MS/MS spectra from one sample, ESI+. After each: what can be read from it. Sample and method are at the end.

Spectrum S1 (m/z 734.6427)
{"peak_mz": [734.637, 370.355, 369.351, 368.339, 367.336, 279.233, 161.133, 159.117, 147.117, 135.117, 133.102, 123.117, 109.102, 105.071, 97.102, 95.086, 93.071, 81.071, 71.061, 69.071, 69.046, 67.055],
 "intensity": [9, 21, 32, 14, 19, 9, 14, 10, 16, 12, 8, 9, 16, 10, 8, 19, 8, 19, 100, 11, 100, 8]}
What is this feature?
Ion formula probably C49H84NO3+. A better scan would help confirm this. Much of the strong signal is not assigned to this ion. Eluted at 12.2 min.

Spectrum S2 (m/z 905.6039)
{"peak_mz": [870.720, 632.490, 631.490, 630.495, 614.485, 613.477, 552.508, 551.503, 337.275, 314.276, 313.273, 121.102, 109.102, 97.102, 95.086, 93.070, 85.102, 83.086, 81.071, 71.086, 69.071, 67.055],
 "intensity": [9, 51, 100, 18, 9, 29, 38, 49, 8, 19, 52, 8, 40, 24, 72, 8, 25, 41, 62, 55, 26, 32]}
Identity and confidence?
Fragments with one fitting formula: 121.102 C9H13+, 109.102 C8H13+, 97.102 C7H13+, 95.086 C7H11+, 93.070 C7H9+, 85.102 C6H13+, 83.086 C6H11+, 81.071 C6H9+, 71.086 C5H11+, 69.071 C5H9+, 67.055 C5H7+. Eluted at 12.2 min.

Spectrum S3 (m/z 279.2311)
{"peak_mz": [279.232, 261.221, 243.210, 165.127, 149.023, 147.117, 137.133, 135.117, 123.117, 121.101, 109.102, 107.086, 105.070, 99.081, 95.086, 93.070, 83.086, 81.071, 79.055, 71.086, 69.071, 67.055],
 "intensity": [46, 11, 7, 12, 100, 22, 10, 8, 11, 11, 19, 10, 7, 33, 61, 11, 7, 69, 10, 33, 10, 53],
 "assignment": ["precursor", "C18H29O+ loss of H2O", "C18H27+ loss of 2 H2O", "C11H17O+", "", "C11H15+", "C10H17+", "C10H15+", "C9H15+", "C9H13+", "C8H13+", "C8H11+", "C8H9+", "C6H11O+", "C7H11+", "C7H9+", "C6H11+", "C6H9+", "C6H7+", "C5H11+", "C5H9+", "C5H7+"]}
Annotation?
Ion formula C18H31O2+; adduct and structure open. Likely class: Fatty Acyls. Eluted at 12.2 min.

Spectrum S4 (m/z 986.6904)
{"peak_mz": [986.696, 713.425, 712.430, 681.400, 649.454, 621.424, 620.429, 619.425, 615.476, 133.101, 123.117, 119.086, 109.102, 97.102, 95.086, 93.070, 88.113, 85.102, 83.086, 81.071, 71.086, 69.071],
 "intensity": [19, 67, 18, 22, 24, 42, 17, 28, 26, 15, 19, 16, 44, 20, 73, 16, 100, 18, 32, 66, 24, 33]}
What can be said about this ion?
Fragments with one fitting formula: 133.101 C10H13+, 123.117 C9H15+, 119.086 C9H11+, 109.102 C8H13+, 97.102 C7H13+, 95.086 C7H11+, 93.070 C7H9+, 88.113 C5H14N+, 85.102 C6H13+, 83.086 C6H11+, 81.071 C6H9+, 71.086 C5H11+, 69.071 C5H9+. Eluted at 12.2 min.

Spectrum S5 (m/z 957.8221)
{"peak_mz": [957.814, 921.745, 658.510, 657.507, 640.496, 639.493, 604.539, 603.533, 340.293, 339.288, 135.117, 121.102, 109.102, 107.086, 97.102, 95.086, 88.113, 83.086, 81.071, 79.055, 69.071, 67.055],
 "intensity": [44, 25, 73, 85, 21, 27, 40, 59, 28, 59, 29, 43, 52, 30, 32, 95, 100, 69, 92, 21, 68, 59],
 "assignment": ["", "", "C40H68NO6+", "C41H69O6+", "", "C36H67N2O7+", "", "", "", "C21H39O3+", "C10H15+", "C9H13+", "C8H13+", "C8H11+", "C7H13+", "C7H11+", "C5H14N+", "C6H11+", "C6H9+", "C6H7+", "C5H9+", "C5H7+"]}
What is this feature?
Ion formula probably C59H109N2O7+. This ion alone may not settle the call. Eluted at 12.2 min.

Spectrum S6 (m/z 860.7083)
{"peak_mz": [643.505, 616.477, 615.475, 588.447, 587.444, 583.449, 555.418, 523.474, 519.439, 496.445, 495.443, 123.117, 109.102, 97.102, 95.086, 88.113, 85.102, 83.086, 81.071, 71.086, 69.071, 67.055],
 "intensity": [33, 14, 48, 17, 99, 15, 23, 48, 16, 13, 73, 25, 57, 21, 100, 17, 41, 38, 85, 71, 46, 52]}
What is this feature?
Fragments with one fitting formula: 123.117 C9H15+, 109.102 C8H13+, 97.102 C7H13+, 95.086 C7H11+, 88.113 C5H14N+, 85.102 C6H13+, 83.086 C6H11+, 81.071 C6H9+, 71.086 C5H11+, 69.071 C5H9+, 67.055 C5H7+. Eluted at 12.2 min.

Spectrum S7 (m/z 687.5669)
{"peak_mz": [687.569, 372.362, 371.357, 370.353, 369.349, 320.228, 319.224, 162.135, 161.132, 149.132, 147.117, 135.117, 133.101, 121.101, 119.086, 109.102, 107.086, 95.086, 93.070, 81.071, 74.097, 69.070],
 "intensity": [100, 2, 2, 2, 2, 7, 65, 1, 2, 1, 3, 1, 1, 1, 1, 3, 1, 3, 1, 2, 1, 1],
 "assignment": ["precursor", "", "", "", "", "", "C18H32NaO3+", "", "", "", "C11H15+", "", "", "", "", "C8H13+", "", "C7H11+", "", "", "", ""]}
Best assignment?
C45H76NaO3+; most likely C45H76O3 as [M+Na]+. No structure assigned. Likely class: Steroids and steroid derivatives. Eluted at 12.2 min.

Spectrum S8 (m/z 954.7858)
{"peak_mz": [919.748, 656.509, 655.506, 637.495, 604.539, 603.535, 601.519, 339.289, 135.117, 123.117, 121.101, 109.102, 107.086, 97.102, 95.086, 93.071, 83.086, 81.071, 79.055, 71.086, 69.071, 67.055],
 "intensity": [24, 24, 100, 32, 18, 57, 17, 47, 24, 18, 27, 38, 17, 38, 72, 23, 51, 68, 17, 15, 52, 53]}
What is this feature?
Neutral losses: H2O + NH3 to 919.748. Fragments with one fitting formula: 135.117 C10H15+, 123.117 C9H15+, 121.101 C9H13+, 109.102 C8H13+, 107.086 C8H11+, 97.102 C7H13+, 95.086 C7H11+, 93.071 C7H9+, 83.086 C6H11+, 81.071 C6H9+, 79.055 C6H7+, 71.086 C5H11+, 69.071 C5H9+, 67.055 C5H7+. Eluted at 12.2 min.

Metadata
Source: Homo sapiens
Study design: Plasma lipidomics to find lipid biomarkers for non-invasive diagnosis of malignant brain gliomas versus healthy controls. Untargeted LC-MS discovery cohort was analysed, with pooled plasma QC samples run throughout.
Extract: chloroform/methanol (2:1)
Material: plasma
Title: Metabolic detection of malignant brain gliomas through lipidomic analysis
Keywords: Malignant brain gliomas, Lipidomics
